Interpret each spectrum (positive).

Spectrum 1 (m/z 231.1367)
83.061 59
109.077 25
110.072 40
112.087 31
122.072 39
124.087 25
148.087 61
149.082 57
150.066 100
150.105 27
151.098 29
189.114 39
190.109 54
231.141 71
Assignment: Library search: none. No formula scored well. Low-mass fragments fit 148.087 C8H10N3+, 124.087 C6H10N3+, 122.072 C6H8N3+, 112.087 C5H10N3+, 110.072 C5H8N3+, 109.077 C6H9N2+, 83.061 C4H7N2+. Often a marker: 110.072 (histidine immonium); isomers are possible. Retention 6.0 min.

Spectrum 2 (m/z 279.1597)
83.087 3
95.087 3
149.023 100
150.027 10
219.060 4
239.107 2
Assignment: Likely formula C16H22O4 ([M+H]+, ion C16H23O4+). This scan alone may not settle the call. Retention 6.0 min.
Ranked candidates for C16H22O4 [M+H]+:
  Dibutyl phthalate, CCCCOC(=O)c1ccccc1C(=O)OCCCC: 0.30
  Diisobutyl phthalate, CC(C)COC(=O)c1ccccc1C(=O)OCC(C)C: 0.05
  Octyl hydrogen phthalate, CCCCCCCCOC(=O)c1ccccc1C(=O)O: 0.05
  none of these: 0.60

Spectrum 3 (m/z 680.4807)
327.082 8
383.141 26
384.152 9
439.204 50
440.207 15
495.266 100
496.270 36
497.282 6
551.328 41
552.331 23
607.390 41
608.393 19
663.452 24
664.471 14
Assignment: Fragment formulas: 551.328 C34H48O4P+, 497.282 C30H42O4P+, 495.266 C30H40O4P+, 439.204 C26H32O4P+, 383.141 C22H24O4P+. [M+NH4]+ of C42H63O4P, probably Tris(2,4-di-tert-butylphenyl)phosphate, CC(C)(C)c1ccc(OP(=O)(Oc2ccc(C(C)(C)C)cc2C(C)(C)C)Oc2ccc(C(C)(C)C)cc2C(C)(C)C)c(C(C)(C)C)c1. Retention 6.0 min.
Ranked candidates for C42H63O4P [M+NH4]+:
  Tris(2,4-di-tert-butylphenyl)phosphate, CC(C)(C)c1ccc(OP(=O)(Oc2ccc(C(C)(C)C)cc2C(C)(C)C)Oc2ccc(C(C)(C)C)cc2C(C)(C)C)c(C(C)(C)C)c1: 0.85
  none of these: 0.15

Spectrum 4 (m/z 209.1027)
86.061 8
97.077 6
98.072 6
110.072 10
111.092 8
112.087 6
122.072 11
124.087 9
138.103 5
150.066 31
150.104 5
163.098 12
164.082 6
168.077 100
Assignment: Fragments: 168.077 C7H10N3O2+, 163.098 C8H11N4+, 150.066 C7H8N3O+, 122.072 C6H8N3+. Tentative composition C9H13N4O2+. Retention 6.0 min.

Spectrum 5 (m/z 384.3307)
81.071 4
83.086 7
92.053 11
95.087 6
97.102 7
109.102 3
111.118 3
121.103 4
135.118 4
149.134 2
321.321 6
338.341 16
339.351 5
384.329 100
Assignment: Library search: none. No formula scored well. Low-mass fragments fit 97.102 C7H13+, 83.086 C6H11+. Retention 6.0 min.

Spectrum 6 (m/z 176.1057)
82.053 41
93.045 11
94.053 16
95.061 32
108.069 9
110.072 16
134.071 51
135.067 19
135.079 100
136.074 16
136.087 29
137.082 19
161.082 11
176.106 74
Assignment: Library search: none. No formula scored well. Low-mass fragments fit 136.087 C7H10N3+, 135.067 C6H7N4+, 134.071 C7H8N3+, 110.072 C5H8N3+. Often a marker: 110.072 (histidine immonium); isomers are possible. Retention 6.0 min.

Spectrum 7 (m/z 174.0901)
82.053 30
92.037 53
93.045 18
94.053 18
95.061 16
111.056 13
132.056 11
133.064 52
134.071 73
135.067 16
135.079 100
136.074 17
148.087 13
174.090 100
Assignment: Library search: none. No formula scored well. Low-mass fragments fit 135.067 C6H7N4+, 134.071 C7H8N3+, 132.056 C7H6N3+. Retention 6.1 min.

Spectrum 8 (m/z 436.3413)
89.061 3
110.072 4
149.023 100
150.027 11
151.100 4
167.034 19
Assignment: Fragment formulas: 167.034 C8H7O4+, 149.023 C8H5O3+. Likely formula C26H42O4 ([M+NH4]+, ion C26H46NO4+). Retention 6.1 min.
Ranked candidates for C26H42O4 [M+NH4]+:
  Dinonyl phthalate, CCCCCCCCCOC(=O)c1ccccc1C(=O)OCCCCCCCCC: 0.10
  dinonan-2-yl benzene-1,3-dicarboxylate, CCCCCCCC(C)OC(=O)c1cccc(C(=O)OC(C)CCCCCCC)c1: 0.03
  Di(2,6-dimethyl-4-heptyl) phthalate, CC(C)CC(CC(C)C)OC(=O)c1ccccc1C(=O)OC(CC(C)C)CC(C)C: 0.03
  none of these: 0.84

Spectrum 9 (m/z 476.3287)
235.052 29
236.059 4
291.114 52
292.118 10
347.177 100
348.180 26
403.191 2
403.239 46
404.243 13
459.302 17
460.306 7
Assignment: Main product ions: 403.239 C24H36O3P+, 347.177 C20H28O3P+, 291.114 C16H20O3P+, 235.052 C12H12O3P+. [M+NH4]+ of C28H43O3P; best candidate, uncertain: bis(2,4-ditert-butylphenyl) hydrogen phosphite, CC(C)(C)c1ccc(OP(O)Oc2ccc(C(C)(C)C)cc2C(C)(C)C)c(C(C)(C)C)c1. Retention 6.1 min.
Ranked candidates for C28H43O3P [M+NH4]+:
  bis(2,4-ditert-butylphenyl) hydrogen phosphite, CC(C)(C)c1ccc(OP(O)Oc2ccc(C(C)(C)C)cc2C(C)(C)C)c(C(C)(C)C)c1: 0.59
  none of these: 0.41

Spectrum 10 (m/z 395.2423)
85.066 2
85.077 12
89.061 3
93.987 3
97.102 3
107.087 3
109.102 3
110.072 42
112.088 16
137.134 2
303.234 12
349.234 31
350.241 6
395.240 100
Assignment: Tentative composition C20H36NaO6+. This scan alone may not settle the call. Retention 6.1 min.

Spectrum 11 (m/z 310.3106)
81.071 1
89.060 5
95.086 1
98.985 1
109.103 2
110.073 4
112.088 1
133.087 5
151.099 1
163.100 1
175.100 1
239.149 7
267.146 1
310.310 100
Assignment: The ion is C20H40NO+. This scan alone may not settle the call. Retention 6.1 min.

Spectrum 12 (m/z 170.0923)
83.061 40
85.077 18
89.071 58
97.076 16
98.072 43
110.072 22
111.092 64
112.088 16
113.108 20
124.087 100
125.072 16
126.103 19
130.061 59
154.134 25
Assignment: Assigned ions: 130.061 C4H8N3O2+, 124.087 C6H10N3+, 111.092 C6H11N2+, 98.072 C4H8N3+, 89.071 C3H9N2O+, 83.061 C4H7N2+. Likely formula C7H11N3O2 ([M+H]+, ion C7H12N3O2+). Retention 6.1 min.

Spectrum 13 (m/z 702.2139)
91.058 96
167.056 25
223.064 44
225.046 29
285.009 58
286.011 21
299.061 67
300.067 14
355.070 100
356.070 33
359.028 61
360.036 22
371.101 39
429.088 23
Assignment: Reads as siloxane background ion. Retention 6.1 min.

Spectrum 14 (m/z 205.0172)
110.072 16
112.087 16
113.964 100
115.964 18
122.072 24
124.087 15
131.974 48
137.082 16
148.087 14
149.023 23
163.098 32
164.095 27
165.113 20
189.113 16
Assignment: Reads as iron adduct ion (FeC7H9N4+). This scan alone may not settle the call. Retention 6.1 min.

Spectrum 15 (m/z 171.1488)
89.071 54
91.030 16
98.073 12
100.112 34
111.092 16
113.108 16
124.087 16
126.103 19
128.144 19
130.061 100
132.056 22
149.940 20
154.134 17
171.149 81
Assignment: Assigned ions: 128.144 C8H18N+, 111.092 C6H11N2+, 100.112 C6H14N+, 89.071 C3H9N2O+. Tentative composition C9H19N2O+. Retention 6.2 min.

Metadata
Listed for the study as a whole: Homo sapiens, environmental samples
Mass spectrometer: Orbitrap (Q-Exactive)
Study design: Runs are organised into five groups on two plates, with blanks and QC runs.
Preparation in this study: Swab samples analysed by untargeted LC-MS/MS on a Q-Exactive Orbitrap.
Sample: material: swab
Accession: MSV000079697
